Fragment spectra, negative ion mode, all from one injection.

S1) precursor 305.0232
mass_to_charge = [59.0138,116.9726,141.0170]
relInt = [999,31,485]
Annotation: Probably not a sample metabolite as such: salt cluster ion, C8H12O8Na3-. This scan alone may not settle the call. (p = 0.95). Retention 397 s. Collision energy 77.

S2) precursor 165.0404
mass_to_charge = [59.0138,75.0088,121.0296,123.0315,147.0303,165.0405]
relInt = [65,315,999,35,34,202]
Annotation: Composition C5H9O6-; not identified further. Much of the strong signal is not assigned to this ion. Retention 392 s. Collision energy 77.

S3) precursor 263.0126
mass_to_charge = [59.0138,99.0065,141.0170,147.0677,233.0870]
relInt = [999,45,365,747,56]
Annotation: Probably not a sample metabolite as such: salt cluster ion, C6H10O7Na3-. (p = 0.97). Retention 393 s. Collision energy 77.

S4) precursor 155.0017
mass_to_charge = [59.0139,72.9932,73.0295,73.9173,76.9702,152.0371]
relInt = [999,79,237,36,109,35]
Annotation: Candidate ion formulas, none certain: C3H7O5S- (score 0.89, explains 85%). If right, neutral C3H8O5S, [M-H]-. If C3H7O5S-: fragment formulas: 76.9702 CHO2S-, 73.0295 C3H5O2-, 72.9932 C2HO3-, 59.0139 C2H3O2-. Retention 391 s. Collision energy 77.

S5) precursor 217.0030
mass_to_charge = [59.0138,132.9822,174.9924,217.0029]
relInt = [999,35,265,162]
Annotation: Candidate ion formulas, none certain: C4H11O6P2- (score 0.12, explains 56%). Precursor loses C2H2O to 174.9924. By mass alone: 59.0138 C2H3O2-. Retention 395 s. Collision energy 77.

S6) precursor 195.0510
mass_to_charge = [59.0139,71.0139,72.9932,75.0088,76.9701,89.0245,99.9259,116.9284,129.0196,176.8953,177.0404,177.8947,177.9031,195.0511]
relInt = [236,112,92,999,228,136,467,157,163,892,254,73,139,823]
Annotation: [M-H]- of C6H12O7; probably Gluconic acid, O=C(O)C(O)C(O)C(O)C(O)CO or a near isomer. Likely class: Organooxygen compounds. (p = 0.87). Retention 392 s. Collision energy 77.
Candidates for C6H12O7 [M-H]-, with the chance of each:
  Gluconic acid, O=C(O)C(O)C(O)C(O)C(O)CO, p=0.87
  none of these, p=0.13
Annotated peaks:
  195.0511 C6H11O7- (precursor)
  177.0404 C6H9O6- (loss of H2O)
  129.0196 C5H5O4- (loss of CH6O3)
  89.0245 C3H5O3-
  75.0088 C2H3O3-
  72.9932 C2HO3-
  71.0139 C3H3O2-
  59.0139 C2H3O2-

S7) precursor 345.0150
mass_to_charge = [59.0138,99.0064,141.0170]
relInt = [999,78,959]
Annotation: Probably not a sample metabolite as such: salt cluster ion, C8H13O9Na4-. (p = 0.91). Retention 394 s. Collision energy 77.

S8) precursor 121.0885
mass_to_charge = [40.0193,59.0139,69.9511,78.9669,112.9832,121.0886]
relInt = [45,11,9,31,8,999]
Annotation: Unknown. Retention 386 s. Collision energy 77.

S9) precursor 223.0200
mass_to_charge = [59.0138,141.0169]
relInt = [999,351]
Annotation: Probably not a sample metabolite as such: salt cluster ion, C6H9O6Na2-. (p = 0.97). Retention 396 s. Collision energy 77.

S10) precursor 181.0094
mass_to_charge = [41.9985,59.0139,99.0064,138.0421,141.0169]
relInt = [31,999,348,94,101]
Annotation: Probably not a sample metabolite as such: salt cluster ion, C4H7O5Na2-. (p = 0.97). Retention 396 s. Collision energy 77.

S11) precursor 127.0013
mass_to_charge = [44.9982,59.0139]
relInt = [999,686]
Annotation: Probably not a sample metabolite as such: salt cluster ion, C3H4O4Na-. (p = 0.97). Retention 391 s. Collision energy 77.

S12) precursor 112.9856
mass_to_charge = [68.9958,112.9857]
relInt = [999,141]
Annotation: [M-H]- of C2HF3O2, probably Trifluoroacetic acid, O=C(O)C(F)(F)F. Likely class: Carboxylic acids and derivatives. (p = 0.82). Retention 397 s. Collision energy 77.
Candidates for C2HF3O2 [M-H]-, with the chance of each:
  Trifluoroacetic acid, O=C(O)C(F)(F)F, p=0.82
  none of these, p=0.18
Annotated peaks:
  112.9857 C2F3O2- (precursor)
  68.9958 CF3- (loss of CO2)

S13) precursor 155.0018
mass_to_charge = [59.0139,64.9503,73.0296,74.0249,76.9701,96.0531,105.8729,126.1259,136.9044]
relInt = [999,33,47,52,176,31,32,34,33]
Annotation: Candidate ion formulas, none certain: C3H7O5S- (score 0.65, explains 59%). If right, neutral C3H8O5S, [M-H]-. If C3H7O5S-: main product ions: 76.9701 CHO2S-, 73.0296 C3H5O2-, 59.0139 C2H3O2-. Retention 396 s. Collision energy 77.

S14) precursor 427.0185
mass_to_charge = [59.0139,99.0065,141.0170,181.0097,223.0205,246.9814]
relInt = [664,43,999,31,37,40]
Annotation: Probably not a sample metabolite as such: salt cluster ion, C10H16O11Na5-. (p = 0.88). Retention 392 s. Collision energy 77.

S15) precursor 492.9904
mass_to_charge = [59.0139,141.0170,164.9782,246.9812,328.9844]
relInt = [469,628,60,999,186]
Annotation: Likely inorganic or metal-containing ion. (p = 0.80). Retention 396 s. Collision energy 77.

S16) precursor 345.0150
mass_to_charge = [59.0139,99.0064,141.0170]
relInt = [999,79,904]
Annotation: Probably not a sample metabolite as such: salt cluster ion, C8H13O9Na4-. (p = 0.91). Retention 385 s. Collision energy 77.

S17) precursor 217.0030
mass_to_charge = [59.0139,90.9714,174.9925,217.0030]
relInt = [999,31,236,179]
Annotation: Candidate ion formulas, none certain: C4H11O6P2- (score 0.13, explains 42%). Precursor loses C2H2O to 174.9925. By mass alone: 59.0139 C2H3O2-. Retention 385 s. Collision energy 77.

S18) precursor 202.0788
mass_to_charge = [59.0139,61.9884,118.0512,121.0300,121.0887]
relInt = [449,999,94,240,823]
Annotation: No annotation. Retention 385 s. Collision energy 77.

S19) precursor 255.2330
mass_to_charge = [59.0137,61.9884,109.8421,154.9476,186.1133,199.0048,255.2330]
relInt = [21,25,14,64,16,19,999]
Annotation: Best ion formula, uncertain: C16H31O2-. This scan alone may not settle the call. Retention 397 s. Collision energy 77.

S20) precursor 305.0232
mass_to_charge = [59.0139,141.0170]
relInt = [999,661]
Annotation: Probably not a sample metabolite as such: salt cluster ion, C8H12O8Na3-. This scan alone may not settle the call. (p = 0.95). Retention 392 s. Collision energy 77.

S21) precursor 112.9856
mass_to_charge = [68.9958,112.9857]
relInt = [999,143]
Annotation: [M-H]- of C2HF3O2, probably Trifluoroacetic acid, O=C(O)C(F)(F)F. Likely class: Carboxylic acids and derivatives. (p = 0.82). Retention 392 s. Collision energy 77.
Candidates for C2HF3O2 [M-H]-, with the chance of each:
  Trifluoroacetic acid, O=C(O)C(F)(F)F, p=0.82
  none of these, p=0.18
Annotated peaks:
  112.9857 C2F3O2- (precursor)
  68.9958 CF3- (loss of CO2)

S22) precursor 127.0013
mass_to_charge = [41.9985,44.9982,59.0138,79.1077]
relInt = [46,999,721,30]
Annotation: Probably not a sample metabolite as such: salt cluster ion, C3H4O4Na-. (p = 0.97). Retention 396 s. Collision energy 77.

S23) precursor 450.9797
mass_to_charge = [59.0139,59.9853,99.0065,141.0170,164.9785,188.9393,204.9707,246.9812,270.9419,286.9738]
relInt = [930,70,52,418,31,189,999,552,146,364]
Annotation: Likely inorganic or metal-containing ion. (p = 0.80). Retention 398 s. Collision energy 77.

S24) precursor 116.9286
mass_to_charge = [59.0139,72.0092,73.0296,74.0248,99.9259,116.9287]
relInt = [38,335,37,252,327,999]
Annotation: Not annotated. Retention 398 s. Collision energy 77.

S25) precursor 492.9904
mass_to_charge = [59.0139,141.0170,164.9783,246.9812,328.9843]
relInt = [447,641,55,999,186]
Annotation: Likely inorganic or metal-containing ion. (p = 0.80). Retention 391 s. Collision energy 77.

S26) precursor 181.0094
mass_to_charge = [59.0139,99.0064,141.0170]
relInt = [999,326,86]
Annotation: Probably not a sample metabolite as such: salt cluster ion, C4H7O5Na2-. (p = 0.97). Retention 391 s. Collision energy 77.

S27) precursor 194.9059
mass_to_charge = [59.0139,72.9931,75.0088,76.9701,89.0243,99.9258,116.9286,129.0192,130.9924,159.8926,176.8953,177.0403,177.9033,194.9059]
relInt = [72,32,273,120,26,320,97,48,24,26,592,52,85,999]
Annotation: Likely inorganic or metal-containing ion. (p = 0.80). Retention 394 s. Collision energy 77.

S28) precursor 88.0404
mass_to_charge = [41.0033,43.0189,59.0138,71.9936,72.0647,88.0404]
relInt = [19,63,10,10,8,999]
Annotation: [M-H]- of C3H7NO2; best candidate, uncertain: Lactamide, CC(O)C(N)=O. (p = 0.65). Retention 397 s. Collision energy 77.
Candidates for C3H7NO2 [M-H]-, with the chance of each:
  Lactamide, CC(O)C(N)=O, p=0.65
  Alanine, CC(N)C(=O)O, p=0.04
  none of these, p=0.31
Annotated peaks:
  88.0404 C3H6NO2- (precursor)
  59.0138 C2H3O2- (loss of CH3N)
  43.0189 C2H3O- (loss of CH3NO)
  41.0033 C2HO- (loss of CH5NO)

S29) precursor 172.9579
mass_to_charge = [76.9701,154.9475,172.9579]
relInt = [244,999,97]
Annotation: Likely inorganic or metal-containing ion. (p = 0.80). Retention 395 s. Collision energy 77.

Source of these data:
Organism or sample type: Mus musculus
Acquired on: Thermo orbitrap exploris 240
Treatment: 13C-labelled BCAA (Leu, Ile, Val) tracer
Time: 6 h
Material: differentiated brown adipocytes
Genotype: MBC knockout
Sample: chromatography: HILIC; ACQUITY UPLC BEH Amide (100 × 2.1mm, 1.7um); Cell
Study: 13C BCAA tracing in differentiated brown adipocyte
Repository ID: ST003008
